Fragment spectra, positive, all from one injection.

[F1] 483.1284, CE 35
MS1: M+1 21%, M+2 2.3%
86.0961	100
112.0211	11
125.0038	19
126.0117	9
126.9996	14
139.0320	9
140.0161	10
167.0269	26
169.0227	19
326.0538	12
By mass alone: 86.0961 C5H12N+. Often a marker: 86.0961 (leucine or isoleucine immonium); isomers are possible. RT = 6.8 min

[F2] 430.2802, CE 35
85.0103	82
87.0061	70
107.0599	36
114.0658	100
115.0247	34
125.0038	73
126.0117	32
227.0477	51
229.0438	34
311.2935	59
By mass alone: 114.0658 C4H8N3O+, 107.0599 C6H7N2+. RT = 4.2 min

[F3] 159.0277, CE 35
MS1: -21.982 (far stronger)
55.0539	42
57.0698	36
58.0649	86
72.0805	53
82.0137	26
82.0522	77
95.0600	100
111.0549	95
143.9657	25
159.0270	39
Ion formula C5H4N4NaO+; adduct and structure open. Another ion of the same compound would help confirm this. Some main peaks are unassigned, so the spectrum may be mixed. RT = 4.5 min

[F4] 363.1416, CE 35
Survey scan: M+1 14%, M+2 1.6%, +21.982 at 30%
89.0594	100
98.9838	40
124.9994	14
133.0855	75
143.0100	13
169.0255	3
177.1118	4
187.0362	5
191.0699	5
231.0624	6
[M+H]+ of C12H27O10P; a weak lead is bis[2-[2-(2-hydroxyethoxy)ethoxy]ethyl] hydrogen phosphate, O=P(O)(OCCOCCOCCO)OCCOCCOCCO or something close to it. Class: Organic phosphoric acids and derivatives. (p = 0.52). RT = 2.2 min.
Structure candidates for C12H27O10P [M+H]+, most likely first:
- bis[2-[2-(2-hydroxyethoxy)ethoxy]ethyl] hydrogen phosphate, O=P(O)(OCCOCCOCCO)OCCOCCOCCO 38%
- hexaethylene glycol monophosphate, O=P(O)(O)OCCOCCOCCOCCOCCOCCO 15%
- tris[2-(2-hydroxyethoxy)ethyl] phosphate, O=P(OCCOCCO)(OCCOCCO)OCCOCCO 14%
- not listed 33%
Assigned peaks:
- 89.0594 C4H9O2+
- 98.9838 H4O4P+
- 124.9994 C2H6O4P+
- 133.0855 C6H13O3+
- 143.0100 C2H8O5P+
- 187.0362 C4H12O6P+
- 191.0699 C11H11O3+
- 231.0624 C6H16O7P+

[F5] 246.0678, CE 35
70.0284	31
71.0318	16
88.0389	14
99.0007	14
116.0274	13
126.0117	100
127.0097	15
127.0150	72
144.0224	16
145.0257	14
By mass alone: 88.0389 C3H6NO2+. The spectrum may be mixed. RT = 1.7 min

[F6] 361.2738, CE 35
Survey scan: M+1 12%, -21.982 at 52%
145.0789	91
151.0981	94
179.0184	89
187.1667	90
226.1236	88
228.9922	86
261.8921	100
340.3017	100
Ion formula C23H37O3+; adduct and structure open. A better scan would help confirm this. Some main peaks are unassigned, so the spectrum may be mixed. RT = 6.2 min

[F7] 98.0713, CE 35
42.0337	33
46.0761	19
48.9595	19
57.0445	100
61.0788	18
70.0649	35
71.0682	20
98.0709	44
Candidate ion formulas, none certain: C4H8N3+ (56% of fragment height). If right, neutral C4H7N3, [M+H]+. Assuming C4H8N3+: assigned ions: 57.0445 C2H5N2+, 42.0337 C2H4N+. RT = 2.6 min

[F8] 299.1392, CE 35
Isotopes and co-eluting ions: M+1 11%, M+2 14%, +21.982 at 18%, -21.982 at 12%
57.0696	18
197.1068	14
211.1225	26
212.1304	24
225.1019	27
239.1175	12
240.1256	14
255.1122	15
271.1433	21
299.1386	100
Ion C17H19N2O3+, likely [M+H]+ of C17H18N2O3; structure open. (p = 0.89). RT = 1.9 min.
Assigned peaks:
- 57.0696 C4H9+
- 197.1068 C13H13N2+
- 211.1225 C14H15N2+ (loss of C3H4O3)
- 212.1304 C14H16N2+•
- 225.1019 C14H13N2O+ (loss of C3H6O2)
- 239.1175 C15H15N2O+ (loss of C2H4O2)
- 240.1256 C15H16N2O+•
- 255.1122 C15H15N2O2+ (loss of C2H4O)
- 271.1433 C16H19N2O2+ (loss of CO)
- 299.1386 C17H19N2O3+ precursor

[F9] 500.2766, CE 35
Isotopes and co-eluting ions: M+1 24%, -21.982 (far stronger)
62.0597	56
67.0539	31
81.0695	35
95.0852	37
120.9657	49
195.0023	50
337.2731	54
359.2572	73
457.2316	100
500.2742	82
Ion formula probably C25H43NO7P+. (p = 0.51). RT = 5.6 min.
Assigned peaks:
- 62.0597 C2H8NO+
- 67.0539 C5H7+
- 81.0695 C6H9+
- 95.0852 C7H11+
- 337.2731 C21H37O3+
- 359.2572 C23H35O3+
- 500.2742 C25H43NO7P+ precursor

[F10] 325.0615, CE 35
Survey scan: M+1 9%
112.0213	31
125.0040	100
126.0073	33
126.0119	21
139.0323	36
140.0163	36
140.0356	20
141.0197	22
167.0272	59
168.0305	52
Unknown. RT = 6.8 min

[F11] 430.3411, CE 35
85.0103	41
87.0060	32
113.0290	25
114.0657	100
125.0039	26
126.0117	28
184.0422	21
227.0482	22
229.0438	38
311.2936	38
By mass alone: 114.0657 C4H8N3O+. RT = 4.1 min

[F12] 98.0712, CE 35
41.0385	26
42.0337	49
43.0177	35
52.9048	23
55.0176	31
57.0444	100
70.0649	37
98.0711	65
Candidate ion formulas, none certain: C4H8N3+ (63% of fragment height). By mass alone: 70.0649 C4H8N+, 57.0444 C2H5N2+, 55.0176 C3H3O+, 43.0177 C2H3O+, 42.0337 C2H4N+, 41.0385 C3H5+. Often a marker: 70.0649 (proline immonium); isomers are possible. RT = 2.2 min

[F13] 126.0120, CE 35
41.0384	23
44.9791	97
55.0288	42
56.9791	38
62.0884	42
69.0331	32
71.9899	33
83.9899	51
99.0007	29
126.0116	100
Ion formula probably C4H4N3S+. A better scan would help confirm this. (p = 0.74). RT = 6.5 min.
Assigned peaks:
- 44.9791 CHS+ (loss of C3H3N3)
- 55.0288 C2H3N2+ (loss of C2HNS)
- 56.9791 C2HS+ (loss of C2H3N3)
- 71.9899 C2H2NS+ (loss of C2H2N2)
- 83.9899 C3H2NS+ (loss of CH2N2)
- 99.0007 C3H3N2S+ (loss of HCN)
- 126.0116 C4H4N3S+ precursor

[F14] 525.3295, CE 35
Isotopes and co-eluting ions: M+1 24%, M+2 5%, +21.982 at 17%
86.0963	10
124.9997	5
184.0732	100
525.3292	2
Probably PC 16:1, C24H46NO8P, as [M+NH4]+. (p = 0.80). RT = 6.6 min.
Assigned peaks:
- 86.0963 C5H12N+
- 124.9997 C2H6O4P+
- 184.0732 C5H15NO4P+
- 525.3292 C24H50N2O8P+ precursor

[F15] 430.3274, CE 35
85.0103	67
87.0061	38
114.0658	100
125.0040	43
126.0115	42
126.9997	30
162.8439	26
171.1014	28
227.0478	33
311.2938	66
By mass alone: 171.1014 C9H15O3+, 114.0658 C4H8N3O+. RT = 4.2 min

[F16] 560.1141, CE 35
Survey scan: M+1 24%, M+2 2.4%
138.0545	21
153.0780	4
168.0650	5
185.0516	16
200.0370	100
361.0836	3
Ion formula probably C22H24F2N3O10S+. (p = 0.75). RT = 5.8 min.
Assigned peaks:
- 138.0545 C7H8NO2+
- 185.0516 C8H7F2N2O+
- 200.0370 C8H10NO3S+

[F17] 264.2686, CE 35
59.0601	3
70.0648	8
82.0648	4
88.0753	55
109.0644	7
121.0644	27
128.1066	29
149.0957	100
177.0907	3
By mass alone: 70.0648 C4H8N+. The spectrum may be mixed. RT = 6.4 min

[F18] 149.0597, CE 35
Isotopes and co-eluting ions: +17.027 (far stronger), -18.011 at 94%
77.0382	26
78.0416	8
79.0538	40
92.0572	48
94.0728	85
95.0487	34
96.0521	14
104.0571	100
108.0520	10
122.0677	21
By mass alone: 95.0487 C6H7O+, 79.0538 C6H7+, 77.0382 C6H5+. RT = 6.5 min

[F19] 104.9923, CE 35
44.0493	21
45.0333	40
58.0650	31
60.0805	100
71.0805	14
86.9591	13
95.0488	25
No annotation. RT = 3.0 min

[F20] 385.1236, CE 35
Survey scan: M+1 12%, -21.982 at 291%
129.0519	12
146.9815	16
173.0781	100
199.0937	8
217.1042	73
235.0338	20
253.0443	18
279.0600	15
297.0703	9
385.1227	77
[M+Na]+ of C12H27O10P; a weak lead is hexaethylene glycol monophosphate, O=P(O)(O)OCCOCCOCCOCCOCCOCCO or something close to it. Class: Organic phosphoric acids and derivatives. (p = 0.51). RT = 2.2 min.
Structure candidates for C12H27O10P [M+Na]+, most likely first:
- bis[2-[2-(2-hydroxyethoxy)ethoxy]ethyl] hydrogen phosphate, O=P(O)(OCCOCCOCCO)OCCOCCOCCO 30%
- tris[2-(2-hydroxyethoxy)ethyl] phosphate, O=P(OCCOCCO)(OCCOCCO)OCCOCCO 4%
- hexaethylene glycol monophosphate, O=P(O)(O)OCCOCCOCCOCCOCCOCCO 3%
- not listed 63%
Assigned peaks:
- 129.0519 C4H10NaO3+
- 146.9815 C2H5NaO4P+
- 173.0781 C6H14NaO4+
- 199.0937 C8H16NaO4+
- 217.1042 C8H18NaO5+
- 235.0338 C6H13NaO6P+
- 253.0443 C6H15NaO7P+
- 279.0600 C8H17NaO7P+
- 297.0703 C8H19NaO8P+ (loss of C4H8O2)
- 385.1227 C12H27NaO10P+ precursor

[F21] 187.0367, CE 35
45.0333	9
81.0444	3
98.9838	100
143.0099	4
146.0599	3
Ion formula probably C4H12O6P+. (p = 0.72). RT = 2.2 min.
Assigned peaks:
- 45.0333 C2H5O+
- 98.9838 H4O4P+ (loss of C4H8O2)

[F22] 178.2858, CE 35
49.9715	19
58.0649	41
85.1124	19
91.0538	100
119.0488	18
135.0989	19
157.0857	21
Not annotated. RT = 5.5 min

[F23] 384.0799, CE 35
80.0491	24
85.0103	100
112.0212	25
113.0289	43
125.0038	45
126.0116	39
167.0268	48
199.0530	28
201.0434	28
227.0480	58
Ion C14H18N5O4S2+, likely [M+H]+ of C14H17N5O4S2; structure open. (p = 0.87). RT = 5.8 min.
Structure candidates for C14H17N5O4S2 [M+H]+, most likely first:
- COCC1=CSC2C(NC(=O)C(=NOC)c3csc(N)n3)C(=O)N2C1 (in silico) 11%
- not listed 89%
Assigned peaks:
- 80.0491 C5H6N+
- 85.0103 C4H5S+
- 112.0212 C5H6NS+
- 125.0038 C4H3N3S+•
- 126.0116 C4H4N3S+
- 167.0268 C7H7N2OS+
- 199.0530 C8H11N2O2S+
- 227.0480 C9H11N2O3S+

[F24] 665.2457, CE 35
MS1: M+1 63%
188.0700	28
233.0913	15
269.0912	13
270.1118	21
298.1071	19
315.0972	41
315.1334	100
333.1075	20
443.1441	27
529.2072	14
Candidate ion formulas, none certain: C33H37N4O11+ (100% of fragment height). RT = 5.8 min

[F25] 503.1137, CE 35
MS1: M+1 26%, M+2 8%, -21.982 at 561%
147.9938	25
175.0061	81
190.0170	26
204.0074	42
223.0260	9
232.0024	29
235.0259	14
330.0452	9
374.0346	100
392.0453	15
[M+Na]+ of C19H24N6O5S2, probably Cefepime, CON=C(C(=O)NC1C(=O)N2C(C(=O)[O-])=C(C[N+]3(C)CCCC3)CSC12)c1csc(N)n1. Class: Lactams. (p = 0.77). RT = 6.6 min.
Structure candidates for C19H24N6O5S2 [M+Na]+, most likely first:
- Cefepime, CON=C(C(=O)NC1C(=O)N2C(C(=O)[O-])=C(C[N+]3(C)CCCC3)CSC12)c1csc(N)n1 77%
- not listed 23%
Assigned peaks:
- 147.9938 C4H3N3NaS+
- 374.0346 C13H13N5NaO3S2+
- 392.0453 C13H15N5NaO4S2+

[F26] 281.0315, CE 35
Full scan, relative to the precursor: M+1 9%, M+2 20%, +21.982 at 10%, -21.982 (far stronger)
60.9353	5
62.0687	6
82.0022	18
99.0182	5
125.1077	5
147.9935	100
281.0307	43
Ion C8H10N4NaO4S+, likely [M+Na]+ of C8H10N4O4S; structure open. Another ion of the same compound would help confirm this. (p = 0.89). RT = 6.5 min.
Assigned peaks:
- 99.0182 C3H3N2O2+
- 147.9935 C4H3N3NaS+
- 281.0307 C8H10N4NaO4S+ precursor

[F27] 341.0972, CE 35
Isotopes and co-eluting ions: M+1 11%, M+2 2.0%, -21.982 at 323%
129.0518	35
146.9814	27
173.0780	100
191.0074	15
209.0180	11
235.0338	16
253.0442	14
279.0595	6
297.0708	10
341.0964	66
Ion C10H23NaO9P+, likely [M+Na]+ of C10H23O9P; structure open. Class: Organic phosphoric acids and derivatives. Another ion of the same compound would help confirm this. (p = 0.84). RT = 2.1 min.
Assigned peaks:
- 129.0518 C4H10NaO3+
- 146.9814 C2H5NaO4P+
- 173.0780 C6H14NaO4+
- 191.0074 C4H9NaO5P+
- 209.0180 C4H11NaO6P+
- 235.0338 C6H13NaO6P+
- 253.0442 C6H15NaO7P+ (loss of C4H8O2)
- 279.0595 C8H17NaO7P+ (loss of C2H6O2)
- 297.0708 C8H19NaO8P+ (loss of C2H4O)
- 341.0964 C10H23NaO9P+ precursor

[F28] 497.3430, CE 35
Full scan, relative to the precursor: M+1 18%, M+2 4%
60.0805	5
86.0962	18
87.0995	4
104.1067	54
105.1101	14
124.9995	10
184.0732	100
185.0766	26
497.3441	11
Ion formula C24H51NO7P+; adduct and structure open. Class: Glycerophospholipids. What was isolated is the M+1 isotope of that ion. (p = 0.98). RT = 1.8 min

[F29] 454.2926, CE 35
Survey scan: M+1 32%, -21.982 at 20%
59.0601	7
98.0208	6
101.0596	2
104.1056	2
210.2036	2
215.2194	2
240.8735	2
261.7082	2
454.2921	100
Ion formula C26H41NNaO4+; adduct and structure open. Another ion of the same compound would help confirm this. RT = 6.4 min

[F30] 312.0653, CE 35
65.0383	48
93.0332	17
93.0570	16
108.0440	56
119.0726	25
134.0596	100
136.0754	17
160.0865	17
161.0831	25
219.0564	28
[M+H]+ of C12H13N3O5S; a weak lead is N4-acetyl-5-hydroxysulfamethoxazole*, CC(=O)Nc1ccc(S(=O)(=O)Nc2cc(CO)on2)cc1 or something close to it. Class: Benzene and substituted derivatives. (p = 0.52). RT = 1.8 min.
Structure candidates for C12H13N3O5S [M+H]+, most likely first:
- N4-acetyl-5-hydroxysulfamethoxazole*, CC(=O)Nc1ccc(S(=O)(=O)Nc2cc(CO)on2)cc1 37%
- not listed 63%
Assigned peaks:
- 65.0383 C5H5+
- 93.0332 C6H5O+
- 93.0570 C6H7N+•
- 108.0440 C6H6NO+
- 119.0726 C8H9N+•
- 134.0596 C8H8NO+
- 136.0754 C8H10NO+
- 160.0865 C9H10N3+
- 161.0831 C10H11NO+•

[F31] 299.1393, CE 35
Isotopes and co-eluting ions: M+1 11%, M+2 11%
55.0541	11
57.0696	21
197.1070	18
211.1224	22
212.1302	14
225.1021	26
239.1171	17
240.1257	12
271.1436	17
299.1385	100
Ion formula probably C17H19N2O3+. (p = 0.79). RT = 2.5 min.
Assigned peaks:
- 55.0541 C4H7+
- 57.0696 C4H9+
- 197.1070 C13H13N2+
- 211.1224 C14H15N2+ (loss of C3H4O3)
- 212.1302 C14H16N2+•
- 225.1021 C14H13N2O+ (loss of C3H6O2)
- 239.1171 C15H15N2O+ (loss of C2H4O2)
- 240.1257 C15H16N2O+•
- 271.1436 C16H19N2O2+ (loss of CO)
- 299.1385 C17H19N2O3+ precursor

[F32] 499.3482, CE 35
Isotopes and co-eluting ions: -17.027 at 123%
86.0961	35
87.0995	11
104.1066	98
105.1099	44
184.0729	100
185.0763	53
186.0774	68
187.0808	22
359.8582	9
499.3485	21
By mass alone: 104.1066 C5H14NO+, 86.0961 C5H12N+. Often a marker: 104.1066 (choline); isomers are possible. RT = 5.2 min

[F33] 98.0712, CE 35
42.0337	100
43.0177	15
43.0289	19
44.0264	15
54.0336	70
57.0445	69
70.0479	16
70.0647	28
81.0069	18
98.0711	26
Candidate ion formulas, none certain: C4H8N3+ (65% of fragment height). If right, neutral C4H7N3, [M+H]+. Assuming C4H8N3+: main product ions: 57.0445 C2H5N2+, 54.0336 C3H4N+, 42.0337 C2H4N+. The spectrum may be mixed. RT = 3.8 min

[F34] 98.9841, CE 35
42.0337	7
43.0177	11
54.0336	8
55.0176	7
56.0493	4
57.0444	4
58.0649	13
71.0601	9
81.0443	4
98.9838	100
Ion formula probably H4O4P+. May be an in-source fragment. RT = 2.2 min

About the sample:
Sample origin: Homo sapiens
Mass spectrometer: Thermo Orbitrap Fusion Lumos Tribrid
This injection: time: day 28 after CAR T infusion; clinical group: leukemia, short-term responder to CD19 CAR T therapy; method: HILIC positive; treatment: CD19 CAR T cell therapy; material: bone marrow serum; outcome: Short term responders
Project: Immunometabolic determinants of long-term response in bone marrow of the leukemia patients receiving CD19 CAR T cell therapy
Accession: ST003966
